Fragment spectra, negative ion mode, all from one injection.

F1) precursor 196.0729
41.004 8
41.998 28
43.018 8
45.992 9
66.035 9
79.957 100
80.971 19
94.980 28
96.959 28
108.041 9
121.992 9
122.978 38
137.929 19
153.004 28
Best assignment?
Low-mass fragments fit 41.004 C2HO-. No confident formula. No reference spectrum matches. tR 1.9 min.

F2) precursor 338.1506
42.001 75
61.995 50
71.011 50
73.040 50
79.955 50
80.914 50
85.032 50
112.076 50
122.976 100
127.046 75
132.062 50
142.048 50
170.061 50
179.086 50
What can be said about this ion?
Low-mass fragments fit 85.032 C4H5O2-, 73.040 C2H5N2O-. No confident formula. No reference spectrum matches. tR 1.9 min.

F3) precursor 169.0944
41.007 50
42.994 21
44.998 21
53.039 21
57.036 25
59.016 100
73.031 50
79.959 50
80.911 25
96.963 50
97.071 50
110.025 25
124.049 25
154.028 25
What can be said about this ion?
No confident formula. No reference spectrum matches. tR 1.9 min.

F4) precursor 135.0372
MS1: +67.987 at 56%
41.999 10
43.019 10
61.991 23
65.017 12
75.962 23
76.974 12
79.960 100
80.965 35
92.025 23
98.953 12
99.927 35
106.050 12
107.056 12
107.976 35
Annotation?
No confident formula. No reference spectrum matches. tR 1.9 min.

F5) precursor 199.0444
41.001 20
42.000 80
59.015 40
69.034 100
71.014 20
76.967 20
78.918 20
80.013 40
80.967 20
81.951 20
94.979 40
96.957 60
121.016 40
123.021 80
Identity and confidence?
Low-mass fragments fit 71.014 C3H3O2-, 59.015 C2H3O2-. No confident formula. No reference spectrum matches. The spectrum may be mixed. tR 1.9 min.

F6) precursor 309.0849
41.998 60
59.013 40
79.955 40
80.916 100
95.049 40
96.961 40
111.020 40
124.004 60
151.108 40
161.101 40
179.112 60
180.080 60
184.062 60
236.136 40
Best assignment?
Low-mass fragments fit 151.108 C5H15N2O3-. No confident formula. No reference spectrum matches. tR 1.9 min.

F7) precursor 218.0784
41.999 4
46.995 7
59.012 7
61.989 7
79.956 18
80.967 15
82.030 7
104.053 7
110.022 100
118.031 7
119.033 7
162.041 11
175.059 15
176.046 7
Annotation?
Candidate ion formulas, none certain: C7H12N3O5- (68% of fragment height); C10H11F3NO- (50% of fragment height). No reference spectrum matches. tR 1.9 min.

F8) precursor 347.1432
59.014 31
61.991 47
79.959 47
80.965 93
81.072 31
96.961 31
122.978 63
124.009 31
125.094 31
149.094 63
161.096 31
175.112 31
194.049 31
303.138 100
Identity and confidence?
Low-mass fragments fit 81.072 C6H9-, 59.014 C2H3O2-. No confident formula. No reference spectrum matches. tR 1.9 min.

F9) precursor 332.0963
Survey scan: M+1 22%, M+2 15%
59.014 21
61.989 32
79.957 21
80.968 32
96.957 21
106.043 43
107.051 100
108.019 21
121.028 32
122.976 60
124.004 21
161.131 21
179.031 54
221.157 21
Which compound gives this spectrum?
Low-mass fragments fit 59.014 C2H3O2-. No confident formula. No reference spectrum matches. tR 1.9 min.

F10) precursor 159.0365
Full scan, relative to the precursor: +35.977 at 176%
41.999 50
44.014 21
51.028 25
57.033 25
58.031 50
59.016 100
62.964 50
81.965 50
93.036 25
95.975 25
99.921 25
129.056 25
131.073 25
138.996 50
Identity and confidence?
Low-mass fragments fit 58.031 C2H4NO-. No confident formula. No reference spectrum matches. tR 1.9 min.

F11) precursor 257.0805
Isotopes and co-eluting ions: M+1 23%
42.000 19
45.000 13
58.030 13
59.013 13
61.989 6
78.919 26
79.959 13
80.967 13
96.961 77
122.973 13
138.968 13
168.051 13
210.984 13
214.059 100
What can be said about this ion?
Low-mass fragments fit 58.030 C2H4NO-. No confident formula. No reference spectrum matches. tR 1.9 min.

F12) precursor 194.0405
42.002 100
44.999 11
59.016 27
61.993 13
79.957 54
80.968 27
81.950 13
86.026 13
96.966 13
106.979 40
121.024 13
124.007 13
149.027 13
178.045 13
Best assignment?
No confident formula. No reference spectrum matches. tR 1.9 min.

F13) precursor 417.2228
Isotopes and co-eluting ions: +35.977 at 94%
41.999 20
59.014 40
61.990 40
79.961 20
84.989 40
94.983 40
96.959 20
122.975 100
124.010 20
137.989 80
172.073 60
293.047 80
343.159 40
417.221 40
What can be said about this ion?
Low-mass fragments fit 59.014 C2H3O2-. No confident formula. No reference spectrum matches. tR 1.9 min.

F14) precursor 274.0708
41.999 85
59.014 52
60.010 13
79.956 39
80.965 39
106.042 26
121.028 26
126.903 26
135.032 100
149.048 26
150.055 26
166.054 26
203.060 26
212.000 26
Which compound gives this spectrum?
Low-mass fragments fit 59.014 C2H3O2-. No confident formula. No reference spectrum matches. The spectrum may be mixed. tR 1.9 min.

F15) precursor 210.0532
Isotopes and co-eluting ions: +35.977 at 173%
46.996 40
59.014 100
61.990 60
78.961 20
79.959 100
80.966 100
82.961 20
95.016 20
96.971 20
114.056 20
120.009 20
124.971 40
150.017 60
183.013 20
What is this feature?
Low-mass fragments fit 59.014 C2H3O2-. No confident formula. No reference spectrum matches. tR 1.9 min.

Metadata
Sample origin: Haliotis discus hannai
Acquired on: ABI Sciex 5600 TripleTOF
Acclimation: 30 °C for 62 days
Material: hepatopancreas
Method: negative ion mode, HILIC
Treatment: 31 °C acute heat for 3 hours
Sample: heat exposure: group H exposure to 31°C for 3hours; chromatography: HILIC; Acquity UPLC BEH Amide (100 x 2.1mm, 1.7µm)
Title: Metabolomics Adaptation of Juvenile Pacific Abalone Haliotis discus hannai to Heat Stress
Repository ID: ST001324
